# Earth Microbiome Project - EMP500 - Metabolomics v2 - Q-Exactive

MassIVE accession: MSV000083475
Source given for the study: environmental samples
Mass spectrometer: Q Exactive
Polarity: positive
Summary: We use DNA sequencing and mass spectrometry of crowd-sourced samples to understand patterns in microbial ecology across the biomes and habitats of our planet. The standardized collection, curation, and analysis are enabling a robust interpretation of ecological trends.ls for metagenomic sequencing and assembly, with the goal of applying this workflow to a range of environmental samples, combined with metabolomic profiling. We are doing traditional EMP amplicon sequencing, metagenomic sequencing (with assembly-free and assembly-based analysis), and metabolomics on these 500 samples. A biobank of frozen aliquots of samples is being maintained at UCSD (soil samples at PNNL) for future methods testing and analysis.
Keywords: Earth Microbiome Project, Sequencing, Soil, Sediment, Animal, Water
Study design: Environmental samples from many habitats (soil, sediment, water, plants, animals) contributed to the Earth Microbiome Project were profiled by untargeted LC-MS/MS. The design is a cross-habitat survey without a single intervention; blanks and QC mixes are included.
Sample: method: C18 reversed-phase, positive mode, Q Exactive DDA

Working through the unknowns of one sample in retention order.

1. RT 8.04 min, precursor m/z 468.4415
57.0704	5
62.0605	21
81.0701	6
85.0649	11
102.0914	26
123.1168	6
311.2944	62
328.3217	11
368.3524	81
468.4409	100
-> [M+H]+ of C29H57NO3; probably CCCCCCCCCCCCCCCCCC(=O)OCCN1C(C)(C)CC(O)CC1(C)C or a near isomer. Estimated probability 0.72.
Peaks: 57.0704 C4H9+; 62.0605 C2H8NO+; 81.0701 C6H9+; 85.0649 C5H9O+; 102.0914 C5H12NO+; 123.1168 C9H15+; 311.2944 C20H39O2+; 328.3217 C20H42NO2+; 368.3524 C23H46NO2+; 468.4409 C29H58NO3+ (precursor)
Structure candidates for C29H57NO3 [M+H]+, most likely first: CCCCCCCCCCCCCCCCCC(=O)OCCN1C(C)(C)CC(O)CC1(C)C 0.72; none of these 0.28

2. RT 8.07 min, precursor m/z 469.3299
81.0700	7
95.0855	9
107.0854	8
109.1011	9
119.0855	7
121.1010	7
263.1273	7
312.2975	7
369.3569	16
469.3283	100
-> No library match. No confident formula. Low-mass fragments fit 119.0855 C9H11+, 109.1011 C8H13+, 107.0854 C8H11+, 95.0855 C7H11+, 81.0700 C6H9+.

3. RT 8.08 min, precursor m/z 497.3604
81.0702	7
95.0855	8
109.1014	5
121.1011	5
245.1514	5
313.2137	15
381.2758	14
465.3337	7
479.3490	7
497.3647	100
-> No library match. Ranked ion formulas (unconfirmed): C30H50NaO4+, score 0.58. If right, neutral C30H50O4, [M+Na]+. Assuming C30H50NaO4+: assigned ions: 479.3490 C30H48NaO3+, 465.3337 C29H46NaO3+, 381.2758 C24H38NaO2+, 313.2137 C19H30NaO2+, 245.1514 C14H22NaO2+, 109.1014 C8H13+, 95.0855 C7H11+, 81.0702 C6H9+. Precursor loses H2O to 479.3490, CH4O to 465.3337.

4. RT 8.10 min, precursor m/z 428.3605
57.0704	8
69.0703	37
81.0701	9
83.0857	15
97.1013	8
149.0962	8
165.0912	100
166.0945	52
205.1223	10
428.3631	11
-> Best ion formula, uncertain: C29H47O2+. The selected precursor is its M+1 isotope peak. Estimated probability 0.85.

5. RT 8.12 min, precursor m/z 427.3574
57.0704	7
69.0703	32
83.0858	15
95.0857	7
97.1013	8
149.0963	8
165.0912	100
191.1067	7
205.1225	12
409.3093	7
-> Ion C29H47O2+, likely [M+H]+ of C29H46O2; structure open. Estimated probability 0.84.
Peaks: 57.0704 C4H9+; 69.0703 C5H9+; 83.0858 C6H11+; 95.0857 C7H11+; 97.1013 C7H13+; 149.0963 C10H13O+; 165.0912 C10H13O2+; 191.1067 C12H15O2+; 205.1225 C13H17O2+
Structure candidates for C29H46O2 [M+H]+, most likely first: CC(C)=CCCC(C)=CCCC(C)CCCC1(C)CCc2c(C)c(O)c(C)c(C)c2O1 0.49; none of these 0.51

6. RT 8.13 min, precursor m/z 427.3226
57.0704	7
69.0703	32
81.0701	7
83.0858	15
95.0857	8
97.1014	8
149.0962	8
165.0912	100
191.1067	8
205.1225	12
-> Best ion formula, uncertain: C28H43O3+. This scan alone may not settle the call. Estimated probability 0.76.
Peaks: 57.0704 C4H9+; 69.0703 C5H9+; 81.0701 C6H9+; 83.0858 C6H11+; 95.0857 C7H11+; 97.1014 C7H13+; 149.0962 C10H13O+; 165.0912 C10H13O2+; 191.1067 C12H15O2+; 205.1225 C13H17O2+

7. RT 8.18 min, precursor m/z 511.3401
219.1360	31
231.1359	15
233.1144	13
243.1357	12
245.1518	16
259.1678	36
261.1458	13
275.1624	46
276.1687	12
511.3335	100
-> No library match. No confident formula.

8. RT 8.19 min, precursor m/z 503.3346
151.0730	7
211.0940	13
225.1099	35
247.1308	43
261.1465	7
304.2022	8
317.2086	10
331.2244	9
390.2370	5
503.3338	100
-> Ion C28H48NaO6+, likely [M+Na]+ of C28H48O6; structure open. This scan alone may not settle the call. Estimated probability 0.84.
Peaks: 151.0730 C7H12NaO2+; 211.0940 C9H16NaO4+; 225.1099 C10H18NaO4+; 247.1308 C13H20NaO3+; 261.1465 C14H22NaO3+; 317.2086 C18H30NaO3+; 331.2244 C19H32NaO3+; 390.2370 C21H35NaO5+•; 503.3338 C28H48NaO6+ (precursor)

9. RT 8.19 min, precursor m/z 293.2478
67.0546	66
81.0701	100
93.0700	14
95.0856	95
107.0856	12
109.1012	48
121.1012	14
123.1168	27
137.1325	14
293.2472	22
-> A weak lead: FA 18:3 methyl ester, C19H32O2, [M+H]+. Estimated probability 0.59.
Peaks: 67.0546 C5H7+; 81.0701 C6H9+; 93.0700 C7H9+; 95.0856 C7H11+; 107.0856 C8H11+; 109.1012 C8H13+; 123.1168 C9H15+; 137.1325 C10H17+; 293.2472 C19H33O2+ (precursor)

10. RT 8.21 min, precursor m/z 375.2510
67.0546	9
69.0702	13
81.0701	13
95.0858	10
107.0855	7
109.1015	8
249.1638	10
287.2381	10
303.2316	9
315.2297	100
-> Best ion formula, uncertain: C21H36NaO4+. Estimated probability 0.80.
Peaks: 67.0546 C5H7+; 69.0702 C5H9+; 81.0701 C6H9+; 95.0858 C7H11+; 107.0855 C8H11+; 109.1015 C8H13+; 303.2316 C20H31O2+ (loss of CH5NaO2); 315.2297 C19H32NaO2+ (loss of C2H4O2)

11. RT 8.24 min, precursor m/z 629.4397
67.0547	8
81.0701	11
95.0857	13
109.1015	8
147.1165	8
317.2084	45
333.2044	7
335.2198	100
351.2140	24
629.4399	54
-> Ion C36H62NaO7+, likely [M+Na]+ of C36H62O7; structure open. Estimated probability 0.71.
Peaks: 67.0547 C5H7+; 81.0701 C6H9+; 95.0857 C7H11+; 109.1015 C8H13+; 317.2084 C18H30NaO3+; 333.2044 C18H30NaO4+; 335.2198 C18H32NaO4+; 351.2140 C18H32NaO5+; 629.4399 C36H62NaO7+ (precursor)

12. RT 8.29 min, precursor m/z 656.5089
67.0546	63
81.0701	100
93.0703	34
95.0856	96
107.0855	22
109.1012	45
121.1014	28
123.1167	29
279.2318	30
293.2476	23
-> Ion C37H70NO8+, likely [M+NH4]+ of C37H66O8; structure open. Estimated probability 0.75.
Peaks: 67.0546 C5H7+; 81.0701 C6H9+; 93.0703 C7H9+; 95.0856 C7H11+; 107.0855 C8H11+; 109.1012 C8H13+; 123.1167 C9H15+; 279.2318 C18H31O2+; 293.2476 C19H33O2+

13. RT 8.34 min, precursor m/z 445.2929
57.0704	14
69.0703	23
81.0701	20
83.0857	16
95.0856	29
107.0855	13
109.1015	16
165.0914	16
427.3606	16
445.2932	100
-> Best ion formula, uncertain: C25H42NaO5+. Another ion of the same compound would help confirm this. Estimated probability 0.73.
Peaks: 57.0704 C4H9+; 69.0703 C5H9+; 81.0701 C6H9+; 83.0857 C6H11+; 95.0856 C7H11+; 107.0855 C8H11+; 109.1015 C8H13+; 165.0914 C10H13O2+; 445.2932 C25H42NaO5+ (precursor)

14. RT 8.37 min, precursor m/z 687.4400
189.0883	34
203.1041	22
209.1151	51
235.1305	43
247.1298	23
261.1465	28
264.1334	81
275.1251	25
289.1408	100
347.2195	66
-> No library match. No confident formula.

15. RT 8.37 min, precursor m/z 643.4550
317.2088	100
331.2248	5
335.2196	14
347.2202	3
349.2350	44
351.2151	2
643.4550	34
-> Best ion formula, uncertain: C37H64NaO7+. Another ion of the same compound would help confirm this. Estimated probability 0.72.
Peaks: 317.2088 C18H30NaO3+; 331.2248 C19H32NaO3+; 335.2196 C18H32NaO4+; 349.2350 C19H34NaO4+; 643.4550 C37H64NaO7+ (precursor)

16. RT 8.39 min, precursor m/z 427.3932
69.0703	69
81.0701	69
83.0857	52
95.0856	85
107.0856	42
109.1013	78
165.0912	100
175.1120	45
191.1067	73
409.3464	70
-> Best ion formula, uncertain: C30H51O+. This scan alone may not settle the call. Estimated probability 0.70.
Peaks: 69.0703 C5H9+; 81.0701 C6H9+; 83.0857 C6H11+; 95.0856 C7H11+; 107.0856 C8H11+; 109.1013 C8H13+; 175.1120 C12H15O+
Structure candidates for C30H50O [M+H]+, most likely first: lanosterol, CC(C)=CCCC(C)C1CCC2(C)C3=C(CCC12C)C1(C)CCC(O)C(C)(C)C1CC3 0.11; Friedelin, CC1C(=O)CCC2C1(C)CCC1C2(C)CCC2(C)C3CC(C)(C)CCC3(C)CCC12C 0.09; obtusifoliol, C=C(CCC(C)C1CCC2(C)C3=C(CCC12C)C1(C)CCC(O)C(C)C1CC3)C(C)C 0.07; none of these 0.73

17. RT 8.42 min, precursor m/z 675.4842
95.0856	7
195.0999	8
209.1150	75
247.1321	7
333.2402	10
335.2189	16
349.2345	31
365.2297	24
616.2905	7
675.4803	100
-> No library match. No confident formula. Low-mass fragments fit 95.0856 C7H11+.

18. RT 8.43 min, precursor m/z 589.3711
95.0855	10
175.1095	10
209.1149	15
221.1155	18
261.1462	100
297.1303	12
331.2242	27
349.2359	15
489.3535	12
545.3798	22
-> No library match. Ranked ion formulas (unconfirmed): C32H54NaO8+, score 0.24. Low-mass fragments fit 95.0855 C7H11+.

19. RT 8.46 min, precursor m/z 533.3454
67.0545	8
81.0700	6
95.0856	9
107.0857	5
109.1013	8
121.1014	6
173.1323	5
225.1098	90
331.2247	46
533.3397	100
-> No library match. Ranked ion formulas (unconfirmed): C29H50NaO7+, score 0.30. Low-mass fragments fit 173.1323 C13H17+, 109.1013 C8H13+, 107.0857 C8H11+, 95.0856 C7H11+, 81.0700 C6H9+, 67.0545 C5H7+.

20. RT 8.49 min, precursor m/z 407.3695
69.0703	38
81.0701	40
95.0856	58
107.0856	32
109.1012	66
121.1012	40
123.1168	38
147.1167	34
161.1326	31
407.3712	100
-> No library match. No confident formula. Low-mass fragments fit 161.1326 C12H17+, 123.1168 C9H15+, 109.1012 C8H13+, 107.0856 C8H11+, 95.0856 C7H11+, 81.0701 C6H9+, 69.0703 C5H9+.

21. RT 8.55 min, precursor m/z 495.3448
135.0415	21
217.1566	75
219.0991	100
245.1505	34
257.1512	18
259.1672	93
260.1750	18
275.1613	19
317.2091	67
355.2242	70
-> Best ion formula, uncertain: C30H48NaO4+. Estimated probability 0.55.
Peaks: 135.0415 C6H8NaO2+; 217.1566 C13H22NaO+; 219.0991 C11H16NaO3+; 245.1505 C14H22NaO2+; 257.1512 C15H22NaO2+; 259.1672 C15H24NaO2+; 275.1613 C15H24NaO3+; 317.2091 C18H30NaO3+; 355.2242 C21H32NaO3+

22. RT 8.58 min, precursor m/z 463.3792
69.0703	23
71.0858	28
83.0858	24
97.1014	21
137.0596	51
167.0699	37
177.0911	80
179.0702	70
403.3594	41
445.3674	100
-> Ion C29H51O4+, likely [M+H]+ of C29H50O4; structure open. Estimated probability 0.85.
Peaks: 69.0703 C5H9+; 71.0858 C5H11+; 83.0858 C6H11+; 97.1014 C7H13+; 137.0596 C8H9O2+; 167.0699 C9H11O3+; 177.0911 C11H13O2+; 179.0702 C10H11O3+; 445.3674 C29H49O3+ (loss of H2O)
Structure candidates for C29H50O4 [M+H]+, most likely first: CC1=C(C)C(=O)C2(CCC(C)(O)CCCC(C)CCCC(C)CCCC(C)C)OC2(C)C1=O 0.12; Alpha-Tocospiro A, CC(=O)C1(O)C(C)=C(C)C(=O)C12CCC(C)(CCCC(C)CCCC(C)CCCC(C)C)O2 0.08; CC1=C(CCC(C)(O)CCCC(C)CCCC(C)CCCC(C)C)C(=O)C2(C)OC2(C)C1=O 0.08; CC(=O)C12OC(C)(CCCC(C)CCCC(C)CCCC(C)C)CCC1(O)C(=O)C(C)=C2C 0.06; CC1=C(C)C(=O)C2(CCC(C)(CCCC(C)CCCC(C)CCCC(C)C)O2)C(C)(O)C1=O 0.04; none of these 0.62

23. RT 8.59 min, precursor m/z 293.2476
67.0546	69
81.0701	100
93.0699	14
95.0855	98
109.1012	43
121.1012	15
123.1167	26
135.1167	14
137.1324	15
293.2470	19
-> A weak lead: FA 18:3 methyl ester, C19H32O2, [M+H]+. Estimated probability 0.59.
Peaks: 67.0546 C5H7+; 81.0701 C6H9+; 93.0699 C7H9+; 95.0855 C7H11+; 109.1012 C8H13+; 123.1167 C9H15+; 137.1324 C10H17+; 293.2470 C19H33O2+ (precursor)

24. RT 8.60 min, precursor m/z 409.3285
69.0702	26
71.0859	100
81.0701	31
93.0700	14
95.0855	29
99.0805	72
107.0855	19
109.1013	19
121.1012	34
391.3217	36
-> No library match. No confident formula. Low-mass fragments fit 109.1013 C8H13+, 107.0855 C8H11+, 99.0805 C6H11O+, 95.0855 C7H11+, 93.0700 C7H9+, 81.0701 C6H9+, 71.0859 C5H11+, 69.0702 C5H9+.

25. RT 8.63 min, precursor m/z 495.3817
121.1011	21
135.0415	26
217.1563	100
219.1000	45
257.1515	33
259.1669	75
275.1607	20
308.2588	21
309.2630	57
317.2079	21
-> Best ion formula, uncertain: C31H52NaO3+. Estimated probability 0.66.
Peaks: 135.0415 C6H8NaO2+; 217.1563 C13H22NaO+; 219.1000 C11H16NaO3+; 257.1515 C15H22NaO2+; 259.1669 C15H24NaO2+; 317.2079 C18H30NaO3+
Structure candidates for C31H52O3 [M+Na]+, most likely first: alpha-TOCHOPHERYL ACETATE, CC(=O)Oc1c(C)c(C)c2c(c1C)CCC(C)(CCCC(C)CCCC(C)CCCC(C)C)O2 0.13; none of these 0.87

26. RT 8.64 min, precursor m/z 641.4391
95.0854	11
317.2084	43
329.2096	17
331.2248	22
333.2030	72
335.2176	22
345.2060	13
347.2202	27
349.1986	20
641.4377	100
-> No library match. No confident formula. Low-mass fragments fit 95.0854 C7H11+.

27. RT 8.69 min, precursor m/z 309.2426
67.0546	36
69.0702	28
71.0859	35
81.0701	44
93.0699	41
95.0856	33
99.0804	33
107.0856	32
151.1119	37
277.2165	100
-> Probably FA 18:3;O methyl ester, C19H32O3, as [M+H]+. Estimated probability 0.74.
Peaks: 67.0546 C5H7+; 69.0702 C5H9+; 71.0859 C5H11+; 81.0701 C6H9+; 93.0699 C7H9+; 95.0856 C7H11+; 99.0804 C6H11O+; 107.0856 C8H11+; 151.1119 C10H15O+; 277.2165 C18H29O2+ (loss of CH4O)

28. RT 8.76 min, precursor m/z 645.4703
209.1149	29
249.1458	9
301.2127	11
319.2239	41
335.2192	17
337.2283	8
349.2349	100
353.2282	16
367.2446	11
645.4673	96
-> Ion C37H66NaO7+, likely [M+Na]+ of C37H66O7; structure open. Estimated probability 0.71.
Peaks: 209.1149 C10H18NaO3+; 249.1458 C13H22NaO3+; 319.2239 C18H32NaO3+; 335.2192 C18H32NaO4+; 349.2349 C19H34NaO4+; 367.2446 C19H36NaO5+; 645.4673 C37H66NaO7+ (precursor)

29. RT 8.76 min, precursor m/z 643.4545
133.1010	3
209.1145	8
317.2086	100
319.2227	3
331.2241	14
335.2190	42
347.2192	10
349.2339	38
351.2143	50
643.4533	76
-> Best ion formula, uncertain: C37H64NaO7+. Another ion of the same compound would help confirm this. Estimated probability 0.73.
Peaks: 209.1145 C10H18NaO3+; 317.2086 C18H30NaO3+; 331.2241 C19H32NaO3+; 335.2190 C18H32NaO4+; 347.2192 C19H32NaO4+; 349.2339 C19H34NaO4+; 351.2143 C18H32NaO5+; 643.4533 C37H64NaO7+ (precursor)

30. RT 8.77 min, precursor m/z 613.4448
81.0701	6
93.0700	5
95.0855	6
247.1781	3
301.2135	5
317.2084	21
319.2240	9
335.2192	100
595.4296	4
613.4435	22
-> Ion C36H62NaO6+, likely [M+Na]+ of C36H62O6; structure open. This scan alone may not settle the call. Estimated probability 0.89.
Peaks: 81.0701 C6H9+; 93.0700 C7H9+; 95.0855 C7H11+; 301.2135 C18H30NaO2+; 317.2084 C18H30NaO3+; 319.2240 C18H32NaO3+; 335.2192 C18H32NaO4+; 613.4435 C36H62NaO6+ (precursor)

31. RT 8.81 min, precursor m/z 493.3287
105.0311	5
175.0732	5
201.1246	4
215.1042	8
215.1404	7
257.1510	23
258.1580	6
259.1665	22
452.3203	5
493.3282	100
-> Best ion formula, uncertain: C30H46NaO4+. Another ion of the same compound would help confirm this. Estimated probability 0.54.
Peaks: 105.0311 C5H6NaO+; 175.0732 C9H12NaO2+; 201.1246 C12H18NaO+; 215.1042 C12H16NaO2+; 215.1404 C13H20NaO+; 257.1510 C15H22NaO2+; 259.1665 C15H24NaO2+; 493.3282 C30H46NaO4+ (precursor)

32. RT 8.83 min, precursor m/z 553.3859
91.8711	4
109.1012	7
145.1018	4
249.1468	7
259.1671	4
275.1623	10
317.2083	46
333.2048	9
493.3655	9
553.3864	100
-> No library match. Ranked ion formulas (unconfirmed): C33H54NaO5+, score 0.09. Precursor loses C2H4O2 to 493.3655. Low-mass fragments fit 109.1012 C8H13+.

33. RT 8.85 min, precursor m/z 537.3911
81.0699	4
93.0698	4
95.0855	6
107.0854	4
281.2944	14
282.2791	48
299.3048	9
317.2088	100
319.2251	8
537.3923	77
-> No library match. No confident formula. Low-mass fragments fit 95.0855 C7H11+.

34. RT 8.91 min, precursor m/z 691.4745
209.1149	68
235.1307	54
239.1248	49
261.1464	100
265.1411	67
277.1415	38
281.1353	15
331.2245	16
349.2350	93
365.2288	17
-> Best ion formula, uncertain: C38H68NaO9+.
Peaks: 209.1149 C10H18NaO3+; 235.1307 C12H20NaO3+; 239.1248 C11H20NaO4+; 261.1464 C14H22NaO3+; 265.1411 C13H22NaO4+; 277.1415 C14H22NaO4+; 281.1353 C13H22NaO5+; 331.2245 C19H32NaO3+; 349.2350 C19H34NaO4+; 365.2288 C19H34NaO5+
